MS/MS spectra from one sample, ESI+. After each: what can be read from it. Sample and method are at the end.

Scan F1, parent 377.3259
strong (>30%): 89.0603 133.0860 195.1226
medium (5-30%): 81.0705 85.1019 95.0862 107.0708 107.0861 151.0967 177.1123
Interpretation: Assigned ions: 195.1226 C8H19O5+, 151.0967 C6H15O4+, 85.1019 C6H13+, 81.0705 C6H9+. Tentatively 2-[2-[2-(2-tridecoxyethoxy)ethoxy]ethoxy]ethanol, CCCCCCCCCCCCCOCCOCCOCCOCCO or a related isomer (C21H44O5, [M+H]+). Likely class: Organooxygen compounds. (p = 0.60). tR 661 s.
Structure candidates for C21H44O5 [M+H]+, most likely first: 2-[2-[2-(2-tridecoxyethoxy)ethoxy]ethoxy]ethanol, CCCCCCCCCCCCCOCCOCCOCCOCCO: 60%; not listed: 40%

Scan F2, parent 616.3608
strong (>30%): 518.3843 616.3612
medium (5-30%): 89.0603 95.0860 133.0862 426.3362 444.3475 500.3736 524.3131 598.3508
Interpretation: Candidate ion formulas, none certain: C31H55NO9P+ (score 0.89, explains 100%). The first would be C31H54NO9P as [M+H]+. Under C31H55NO9P+: main product ions: 598.3508 C31H53NO8P+, 518.3843 C31H52NO5+, 426.3362 C21H49NO5P+. tR 662 s.

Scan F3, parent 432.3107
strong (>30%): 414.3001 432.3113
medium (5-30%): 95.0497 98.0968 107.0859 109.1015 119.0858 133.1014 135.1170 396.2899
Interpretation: Ion formula C26H42NO4+; adduct and structure open. (p = 1.00). tR 669 s.

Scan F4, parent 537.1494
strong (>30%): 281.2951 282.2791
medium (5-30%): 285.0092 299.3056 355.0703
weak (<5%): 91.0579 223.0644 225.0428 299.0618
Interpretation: Reads as siloxane background ion. A better scan would help confirm this. (p = 0.93). tR 670 s.

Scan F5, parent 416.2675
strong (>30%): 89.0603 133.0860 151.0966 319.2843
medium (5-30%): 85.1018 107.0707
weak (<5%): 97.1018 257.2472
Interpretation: [M+NH4]+ of C18H38O7S; probably 2-[2-(2-dodecoxyethoxy)ethoxy]ethyl hydrogen sulfate, CCCCCCCCCCCCOCCOCCOCCOS(=O)(=O)O or a near isomer. Likely class: Organic sulfuric acids and derivatives. (p = 0.70). tR 672 s.
Structure candidates for C18H38O7S [M+NH4]+, most likely first: 2-[2-(2-dodecoxyethoxy)ethoxy]ethyl hydrogen sulfate, CCCCCCCCCCCCOCCOCCOCCOS(=O)(=O)O: 70%; not listed: 30%

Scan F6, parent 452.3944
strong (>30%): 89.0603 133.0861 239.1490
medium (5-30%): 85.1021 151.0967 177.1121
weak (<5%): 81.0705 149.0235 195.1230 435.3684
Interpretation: [M+NH4]+ of C24H50O6; probably CCCCCCCCCCCCCCOCCOCCOCCOCCOCCO or a near isomer. Likely class: Organooxygen compounds. (p = 0.74). tR 673 s.
Structure candidates for C24H50O6 [M+NH4]+, most likely first: CCCCCCCCCCCCCCOCCOCCOCCOCCOCCO: 74%; not listed: 26%

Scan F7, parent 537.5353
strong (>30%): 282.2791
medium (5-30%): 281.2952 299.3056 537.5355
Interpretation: Ion formula C34H69N2O2+; adduct and structure open. tR 673 s.

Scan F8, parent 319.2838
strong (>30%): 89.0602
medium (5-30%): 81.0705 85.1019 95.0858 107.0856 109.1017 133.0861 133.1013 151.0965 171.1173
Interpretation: Fragment formulas: 151.0965 C6H15O4+, 109.1017 C8H13+, 85.1019 C6H13+. [M+H]+ of C18H38O4; probably Triethylene Glycol Monododecyl Ether, CCCCCCCCCCCCOCCOCCOCCO or a near isomer. Likely class: Organooxygen compounds. (p = 0.77). tR 674 s.
Structure candidates for C18H38O4 [M+H]+, most likely first: Triethylene Glycol Monododecyl Ether, CCCCCCCCCCCCOCCOCCOCCO: 77%; not listed: 23%

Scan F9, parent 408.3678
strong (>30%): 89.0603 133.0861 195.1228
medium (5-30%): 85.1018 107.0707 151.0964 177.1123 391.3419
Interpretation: Tentatively 2-[2-[2-(2-tetradecoxyethoxy)ethoxy]ethoxy]ethanol, CCCCCCCCCCCCCCOCCOCCOCCOCCO or a related isomer (C22H46O5, [M+NH4]+). Likely class: Organooxygen compounds. (p = 0.64). tR 675 s.
Structure candidates for C22H46O5 [M+NH4]+, most likely first: 2-[2-[2-(2-tetradecoxyethoxy)ethoxy]ethoxy]ethanol, CCCCCCCCCCCCCCOCCOCCOCCOCCO: 64%; not listed: 36%

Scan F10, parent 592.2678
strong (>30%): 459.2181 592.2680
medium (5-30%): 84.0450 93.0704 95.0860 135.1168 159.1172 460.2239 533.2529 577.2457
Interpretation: Small ions: 159.1172 C12H15+, 135.1168 C10H15+, 95.0860 C7H11+, 93.0704 C7H9+, 84.0450 C4H6NO+. Commonly read as 84.0450 (glutamate or glutamine fragment), though other structures fit. tR 675 s.

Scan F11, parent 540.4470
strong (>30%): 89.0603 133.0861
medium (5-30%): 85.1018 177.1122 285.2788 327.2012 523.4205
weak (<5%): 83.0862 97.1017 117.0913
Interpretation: Fragments: 523.4205 C28H59O8+, 85.1018 C6H13+. Tentatively CCCCCCCCCCCCCCOCCOCCOCCOCCOCCOCCOCCO or a related isomer (C28H58O8, [M+NH4]+). Likely class: Organooxygen compounds. (p = 0.53). tR 676 s.
Structure candidates for C28H58O8 [M+NH4]+, most likely first: CCCCCCCCCCCCCCOCCOCCOCCOCCOCCOCCOCCO: 53%; not listed: 47%

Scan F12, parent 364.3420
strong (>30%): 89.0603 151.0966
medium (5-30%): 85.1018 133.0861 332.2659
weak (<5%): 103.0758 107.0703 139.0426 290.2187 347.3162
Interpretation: Tentatively 2-[2-(2-tetradecoxyethoxy)ethoxy]ethanol, CCCCCCCCCCCCCCOCCOCCOCCO or a related isomer (C20H42O4, [M+NH4]+). Likely class: Organooxygen compounds. (p = 0.60). tR 677 s.
Structure candidates for C20H42O4 [M+NH4]+, most likely first: 2-[2-(2-tetradecoxyethoxy)ethoxy]ethanol, CCCCCCCCCCCCCCOCCOCCOCCO: 60%; not listed: 40%

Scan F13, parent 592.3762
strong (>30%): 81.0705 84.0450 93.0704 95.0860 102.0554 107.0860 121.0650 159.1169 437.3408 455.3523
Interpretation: Small ions: 159.1169 C12H15+, 121.0650 C8H9O+, 107.0860 C8H11+, 102.0554 C4H8NO2+, 95.0860 C7H11+, 93.0704 C7H9+, 84.0450 C4H6NO+, 81.0705 C6H9+. Commonly read as 84.0450 (glutamate or glutamine fragment), though other structures fit. Candidate ion formulas, none certain: C33H55NO6P+ (score 0.61, explains 100%). tR 678 s.

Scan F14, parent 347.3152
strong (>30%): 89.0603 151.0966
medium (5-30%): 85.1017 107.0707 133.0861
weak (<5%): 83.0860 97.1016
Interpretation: Main product ions: 151.0966 C6H15O4+, 85.1017 C6H13+. [M+H]+ of C20H42O4; probably 2-[2-(2-tetradecoxyethoxy)ethoxy]ethanol, CCCCCCCCCCCCCCOCCOCCOCCO or a near isomer. Likely class: Organooxygen compounds. (p = 0.72). tR 679 s.
Structure candidates for C20H42O4 [M+H]+, most likely first: 2-[2-(2-tetradecoxyethoxy)ethoxy]ethanol, CCCCCCCCCCCCCCOCCOCCOCCO: 72%; not listed: 28%

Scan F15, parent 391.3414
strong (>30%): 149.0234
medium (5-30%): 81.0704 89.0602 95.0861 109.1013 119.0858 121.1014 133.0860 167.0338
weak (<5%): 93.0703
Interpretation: Fragment formulas: 119.0858 C9H11+, 109.1013 C8H13+, 81.0704 C6H9+. Ion C22H47O5+, likely [M+H]+ of C22H46O5; structure open. tR 680 s.

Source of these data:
Instrument: Q Exactive
Preparation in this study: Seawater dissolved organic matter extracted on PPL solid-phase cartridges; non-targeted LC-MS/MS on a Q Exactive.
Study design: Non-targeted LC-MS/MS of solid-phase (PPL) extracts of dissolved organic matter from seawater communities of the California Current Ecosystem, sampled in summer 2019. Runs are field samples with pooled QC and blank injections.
Run type: pooled QC
Data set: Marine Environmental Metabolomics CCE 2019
